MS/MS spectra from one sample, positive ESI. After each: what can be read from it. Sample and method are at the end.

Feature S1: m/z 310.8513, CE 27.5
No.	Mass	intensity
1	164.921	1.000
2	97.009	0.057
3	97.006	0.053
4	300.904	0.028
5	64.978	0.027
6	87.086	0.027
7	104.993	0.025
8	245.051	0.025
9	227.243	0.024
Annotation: Reads as inorganic or metal-containing ion. This scan alone may not settle the call. Retention time: 34.6 min.

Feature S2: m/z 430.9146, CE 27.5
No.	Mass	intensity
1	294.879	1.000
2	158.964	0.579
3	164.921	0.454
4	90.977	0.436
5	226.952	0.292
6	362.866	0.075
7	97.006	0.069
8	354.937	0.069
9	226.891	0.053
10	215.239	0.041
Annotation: Reads as inorganic or metal-containing ion. The spectrum may be mixed. Retention time: 34.6 min.

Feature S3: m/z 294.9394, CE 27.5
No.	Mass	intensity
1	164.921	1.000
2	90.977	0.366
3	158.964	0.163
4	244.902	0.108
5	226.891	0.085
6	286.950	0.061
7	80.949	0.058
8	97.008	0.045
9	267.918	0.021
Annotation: Reads as inorganic or metal-containing ion. This scan alone may not settle the call. The spectrum may be mixed. Retention time: 34.6 min.

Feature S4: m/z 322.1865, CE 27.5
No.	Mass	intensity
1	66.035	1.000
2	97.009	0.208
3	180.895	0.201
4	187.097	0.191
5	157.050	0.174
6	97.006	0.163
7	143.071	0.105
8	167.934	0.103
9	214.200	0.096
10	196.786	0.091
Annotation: Small ions: 143.071 C7H11O3+. No formula scored well. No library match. Retention time: 34.7 min.

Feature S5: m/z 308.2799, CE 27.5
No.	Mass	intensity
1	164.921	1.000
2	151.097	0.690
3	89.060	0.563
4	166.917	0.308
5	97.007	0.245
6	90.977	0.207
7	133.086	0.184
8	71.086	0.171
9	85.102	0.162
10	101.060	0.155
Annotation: Ion C16H38NO4+, likely [M+NH4]+ of C16H34O4; structure open. Class: Organooxygen compounds. Retention time: 34.6 min.
Assigned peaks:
  m/z 151.097 C6H15O4+
  m/z 101.060 C5H9O2+
  m/z 85.102 C6H13+
  m/z 71.086 C5H11+
Possible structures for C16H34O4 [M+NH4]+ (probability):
  2-[2-(2-decoxyethoxy)ethoxy]ethanol, CCCCCCCCCCOCCOCCOCCO 21%
  2-[2-(2-decan-2-yloxyethoxy)ethoxy]ethanol, CCCCCCCCC(C)OCCOCCOCCO 16%
  2-[2-[2-(3-methylnonoxy)ethoxy]ethoxy]ethanol, CCCCCCC(C)CCOCCOCCOCCO 3%
  2-[2-(2-decan-3-yloxyethoxy)ethoxy]ethanol, CCCCCCCC(CC)OCCOCCOCCO 3%
  other 57%

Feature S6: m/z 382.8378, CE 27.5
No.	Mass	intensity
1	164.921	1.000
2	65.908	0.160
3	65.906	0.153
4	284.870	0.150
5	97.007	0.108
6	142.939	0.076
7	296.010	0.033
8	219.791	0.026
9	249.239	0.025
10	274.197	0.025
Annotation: Reads as inorganic or metal-containing ion. Retention time: 34.6 min.

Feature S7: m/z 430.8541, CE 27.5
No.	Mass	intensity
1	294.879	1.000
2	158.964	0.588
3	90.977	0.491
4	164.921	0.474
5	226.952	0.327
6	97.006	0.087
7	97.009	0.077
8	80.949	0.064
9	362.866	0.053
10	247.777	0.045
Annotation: Reads as inorganic or metal-containing ion. The spectrum may be mixed. Retention time: 34.6 min.

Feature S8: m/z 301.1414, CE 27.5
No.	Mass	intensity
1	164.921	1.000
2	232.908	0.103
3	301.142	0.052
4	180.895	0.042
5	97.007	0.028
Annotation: Ion formula C16H22NaO4+; adduct and structure open. This ion alone may not settle the call. Much of the strong signal is not assigned to this ion. The spectrum may be mixed. Retention time: 34.6 min.

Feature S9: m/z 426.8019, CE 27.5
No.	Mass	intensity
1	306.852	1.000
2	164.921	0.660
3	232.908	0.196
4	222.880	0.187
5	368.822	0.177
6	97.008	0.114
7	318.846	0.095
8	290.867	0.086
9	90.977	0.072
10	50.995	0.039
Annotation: Reads as inorganic or metal-containing ion. Retention time: 34.6 min.

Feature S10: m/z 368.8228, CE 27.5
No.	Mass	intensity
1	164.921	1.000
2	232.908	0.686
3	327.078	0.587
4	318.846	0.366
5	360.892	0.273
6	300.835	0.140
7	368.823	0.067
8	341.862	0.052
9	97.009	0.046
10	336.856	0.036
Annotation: Reads as inorganic or metal-containing ion. The spectrum may be mixed. Retention time: 34.7 min.

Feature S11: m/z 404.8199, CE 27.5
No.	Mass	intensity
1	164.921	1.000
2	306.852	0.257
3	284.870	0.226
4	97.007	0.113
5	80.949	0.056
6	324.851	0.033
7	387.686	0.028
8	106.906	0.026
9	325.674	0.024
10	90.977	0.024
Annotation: Reads as inorganic or metal-containing ion. Retention time: 34.6 min.

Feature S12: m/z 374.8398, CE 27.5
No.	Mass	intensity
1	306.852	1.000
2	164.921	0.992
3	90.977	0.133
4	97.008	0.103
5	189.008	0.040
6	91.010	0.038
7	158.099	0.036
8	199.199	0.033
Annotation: Reads as inorganic or metal-containing ion. Retention time: 34.6 min.

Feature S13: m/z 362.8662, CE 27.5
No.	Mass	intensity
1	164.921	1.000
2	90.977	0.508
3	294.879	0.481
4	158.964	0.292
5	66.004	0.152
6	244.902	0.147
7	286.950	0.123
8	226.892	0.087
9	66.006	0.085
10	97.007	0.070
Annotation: Reads as inorganic or metal-containing ion. Retention time: 34.6 min.

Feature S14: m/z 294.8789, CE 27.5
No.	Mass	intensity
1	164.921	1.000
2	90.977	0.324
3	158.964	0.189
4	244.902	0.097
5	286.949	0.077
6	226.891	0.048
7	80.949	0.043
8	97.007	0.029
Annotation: Reads as inorganic or metal-containing ion. Retention time: 34.6 min.

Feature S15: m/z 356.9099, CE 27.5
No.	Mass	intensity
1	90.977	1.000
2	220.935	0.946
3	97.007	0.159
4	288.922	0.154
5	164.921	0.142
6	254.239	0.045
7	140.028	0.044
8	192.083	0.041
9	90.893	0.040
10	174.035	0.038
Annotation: Reads as inorganic or metal-containing ion. This scan alone may not settle the call. Retention time: 34.7 min.

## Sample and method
Source: Homo sapiens
Instrument: Thermo Q Exactive Orbitrap
Treatment: adipogenic differentiation cocktail
Method: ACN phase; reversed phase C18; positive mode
Strain: TERT-hWA
Material: Adipocyte spheroids
Time: day 0
Extract: ACN phase
Dataset: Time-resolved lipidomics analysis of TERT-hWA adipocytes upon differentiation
